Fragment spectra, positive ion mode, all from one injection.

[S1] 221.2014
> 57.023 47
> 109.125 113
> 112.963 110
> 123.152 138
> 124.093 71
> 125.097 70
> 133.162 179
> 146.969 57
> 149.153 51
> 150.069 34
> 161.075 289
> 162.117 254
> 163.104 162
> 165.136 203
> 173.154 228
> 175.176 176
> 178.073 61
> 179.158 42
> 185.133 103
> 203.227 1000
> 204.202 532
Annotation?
No confident match or formula. Eluted at 27.9 min.

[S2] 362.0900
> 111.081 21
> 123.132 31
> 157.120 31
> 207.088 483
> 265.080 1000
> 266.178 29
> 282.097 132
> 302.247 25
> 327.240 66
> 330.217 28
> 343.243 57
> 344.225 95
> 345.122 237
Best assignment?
[M+Na]+ of C12H21NO8S; probably topiramate, CC1(C)OC2COC3(COS(N)(=O)=O)OC(C)(C)OC3C2O1 or a near isomer. Class: Dioxolopyrans. A better scan would help confirm this. (p = 0.86). Eluted at 3.2 min.
Structure candidates for C12H21NO8S [M+Na]+, most likely first: topiramate, CC1(C)OC2COC3(COS(N)(=O)=O)OC(C)(C)OC3C2O1: 86%; something else: 14%

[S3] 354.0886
> 119.061 279 C7H7N2+ (*c1nc2ccccc2[nH]1)
> 204.064 33 C9H9F3NO+ (*Cc1nccc(OCC(F)(F)F)c1C)
> 205.071 22
> 222.074 11
> 236.036 336 C9H9F3NOS+ (*SCc1nccc(OCC(F)(F)F)c1C)
> 265.142 9
> 320.101 36 C16H13F3N3O+ (H2S lost)
> 321.109 184 C16H14F3N3O+•
> 354.089 1000 C16H15F3N3OS+ (precursor)
Which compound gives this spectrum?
Likely Cc1c(OCC(F)(F)F)ccnc1CSc1nc2ccccc2[nH]1 (C16H14F3N3OS, [M+H]+). Class: Benzimidazoles. (p = 0.81). Eluted at 3.3 min.
Structure candidates for C16H14F3N3OS [M+H]+, most likely first: Cc1c(OCC(F)(F)F)ccnc1CSc1nc2ccccc2[nH]1: 81%; something else: 19%

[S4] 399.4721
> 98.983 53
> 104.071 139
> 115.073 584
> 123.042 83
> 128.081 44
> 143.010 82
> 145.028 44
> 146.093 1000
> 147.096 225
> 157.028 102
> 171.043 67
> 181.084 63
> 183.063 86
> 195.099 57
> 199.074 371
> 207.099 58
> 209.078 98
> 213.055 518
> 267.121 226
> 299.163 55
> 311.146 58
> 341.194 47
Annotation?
By mass alone: 146.093 C5H12N3O2+, 104.071 C4H10NO2+. Eluted at 10.8 min.

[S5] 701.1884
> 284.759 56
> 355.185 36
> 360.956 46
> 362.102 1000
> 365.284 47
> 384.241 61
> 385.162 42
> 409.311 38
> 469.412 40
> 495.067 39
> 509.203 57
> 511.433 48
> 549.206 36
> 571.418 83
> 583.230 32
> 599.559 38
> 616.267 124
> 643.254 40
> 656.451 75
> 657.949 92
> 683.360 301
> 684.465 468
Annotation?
[2M+Na]+ of C12H21NO8S; probably topiramate, CC1(C)OC2COC3(COS(N)(=O)=O)OC(C)(C)OC3C2O1 or a near isomer. Class: Dioxolopyrans. Another ion of the same compound would help confirm this. (p = 0.85). Eluted at 2.9 min.

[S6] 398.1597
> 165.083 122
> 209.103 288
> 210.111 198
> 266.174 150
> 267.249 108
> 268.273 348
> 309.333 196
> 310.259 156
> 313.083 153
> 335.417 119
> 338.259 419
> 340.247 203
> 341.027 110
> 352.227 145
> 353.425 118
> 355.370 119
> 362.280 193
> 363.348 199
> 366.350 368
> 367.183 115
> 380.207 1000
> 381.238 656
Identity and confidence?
Ion formula C14H28N3O8S+; adduct and structure open. Another ion of the same compound would help confirm this. Eluted at 3.0 min.

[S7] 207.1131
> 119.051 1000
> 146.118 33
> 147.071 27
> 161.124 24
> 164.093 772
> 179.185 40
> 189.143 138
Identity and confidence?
Ion formula probably C11H15N2O2+. Some main peaks are unassigned, so the spectrum may be mixed. Eluted at 3.2 min.

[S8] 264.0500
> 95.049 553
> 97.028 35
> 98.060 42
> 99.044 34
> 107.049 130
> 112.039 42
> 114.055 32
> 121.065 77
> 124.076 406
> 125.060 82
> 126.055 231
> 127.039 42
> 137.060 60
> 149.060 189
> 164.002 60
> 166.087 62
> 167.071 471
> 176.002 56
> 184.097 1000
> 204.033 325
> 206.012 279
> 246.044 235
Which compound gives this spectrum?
By mass alone: 126.055 C6H8NO2+, 125.060 C7H9O2+, 124.076 C7H10NO+, 121.065 C8H9O+, 107.049 C7H7O+. Eluted at 2.9 min.

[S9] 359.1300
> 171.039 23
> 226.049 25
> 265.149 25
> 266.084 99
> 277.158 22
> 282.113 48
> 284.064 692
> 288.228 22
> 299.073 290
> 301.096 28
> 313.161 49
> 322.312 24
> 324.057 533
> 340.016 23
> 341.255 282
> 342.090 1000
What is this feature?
Ion formula probably C12H25N2O8S+. The selected precursor is its M+2 isotope peak. Eluted at 3.0 min.

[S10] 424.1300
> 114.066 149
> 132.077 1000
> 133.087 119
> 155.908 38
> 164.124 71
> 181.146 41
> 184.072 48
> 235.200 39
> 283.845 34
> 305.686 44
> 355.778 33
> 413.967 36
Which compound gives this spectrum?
By mass alone: 133.087 C6H13O3+, 114.066 C4H8N3O+. Candidate ion formulas, none certain: C25H18N3O4+, score 0.29. Eluted at 2.3 min.

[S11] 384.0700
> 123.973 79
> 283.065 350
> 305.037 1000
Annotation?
Candidate ion formulas, none certain: C17H20Cl2N3OS+, score 0.14. Eluted at 2.6 min.

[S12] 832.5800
> 146.982 324 C2H5NaO4P+
> 282.042 31
> 478.330 178
> 517.271 31
> 551.504 110
> 576.297 117
> 627.536 210
> 649.517 1000
> 713.444 39
> 772.517 147
> 773.510 471 C43H75NaO8P+ (C3H9N lost)
> 832.570 192
Identity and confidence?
Ion formula C46H84NNaO8P+; adduct and structure open. Class: Glycerophospholipids. (p = 0.91). Eluted at 20.0 min.

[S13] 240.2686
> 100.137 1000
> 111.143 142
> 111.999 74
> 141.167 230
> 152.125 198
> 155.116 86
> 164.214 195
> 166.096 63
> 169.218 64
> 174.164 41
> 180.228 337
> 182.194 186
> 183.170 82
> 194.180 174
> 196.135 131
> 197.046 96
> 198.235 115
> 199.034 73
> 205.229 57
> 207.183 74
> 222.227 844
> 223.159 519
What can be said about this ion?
Ion formula C16H34N+; adduct and structure open. A better scan would help confirm this. Eluted at 9.9 min.

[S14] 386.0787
> 119.060 468 C7H7N2+ (*c1nc2ccccc2[nH]1)
> 165.012 24 C7H5N2OS+
> 204.064 47 C9H9F3NO+ (*Cc1nccc(OCC(F)(F)F)c1C)
> 205.071 95 C9H10F3NO+•
> 220.059 33
> 222.074 178
> 268.025 128
> 322.117 271 C16H15F3N3O+ (O2S lost)
> 386.079 1000 C16H15F3N3O3S+ (precursor)
Which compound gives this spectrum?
Likely Cc1c(OCC(F)(F)F)ccnc1CS(=O)(=O)c1nc2ccccc2[nH]1 (C16H14F3N3O3S, [M+H]+). Class: Benzimidazoles. (p = 0.86). Eluted at 3.1 min.
Structure candidates for C16H14F3N3O3S [M+H]+, most likely first: Cc1c(OCC(F)(F)F)ccnc1CS(=O)(=O)c1nc2ccccc2[nH]1: 86%; Cc1c(OCC(F)(F)F)cc[n+]([O-])c1CS(=O)c1nc2ccccc2[nH]1: 6%; something else: 8%

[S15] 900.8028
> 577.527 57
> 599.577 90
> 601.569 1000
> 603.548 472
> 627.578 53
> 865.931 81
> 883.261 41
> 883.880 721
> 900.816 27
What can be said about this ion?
Ion formula probably C57H106NO6+. Eluted at 27.6 min.

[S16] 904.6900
> 97.101 82 C7H13+
> 111.117 59 C8H15+
> 117.091 154 C6H13O2+
> 125.133 27
> 131.071 71 C6H11O3+
> 133.086 1000 C6H13O3+
> 135.102 22
> 161.117 22
> 175.097 50 C8H15O4+
> 177.112 336 C8H17O4+
> 221.139 50 C10H21O5+
> 297.316 23
> 341.342 28
What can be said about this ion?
Tentatively CCCCCCCCCCCCCCCCCCOCCOCCOCCOCCOCCOCCOCCOCCOCCOCCOCCOCCOCCOCCO or a related isomer (C46H94O15, [M+NH4]+). (p = 0.60). Eluted at 11.2 min.
Structure candidates for C46H94O15 [M+NH4]+, most likely first: CCCCCCCCCCCCCCCCCCOCCOCCOCCOCCOCCOCCOCCOCCOCCOCCOCCOCCOCCOCCO: 60%; something else: 40%

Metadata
Acquired on: LTQ Velos ETD
Study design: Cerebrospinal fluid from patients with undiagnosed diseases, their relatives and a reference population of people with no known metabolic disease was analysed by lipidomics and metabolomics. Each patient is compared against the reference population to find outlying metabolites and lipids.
Run type: pooled QC
Method: LC-MS/MS lipidomics, positive mode
Study: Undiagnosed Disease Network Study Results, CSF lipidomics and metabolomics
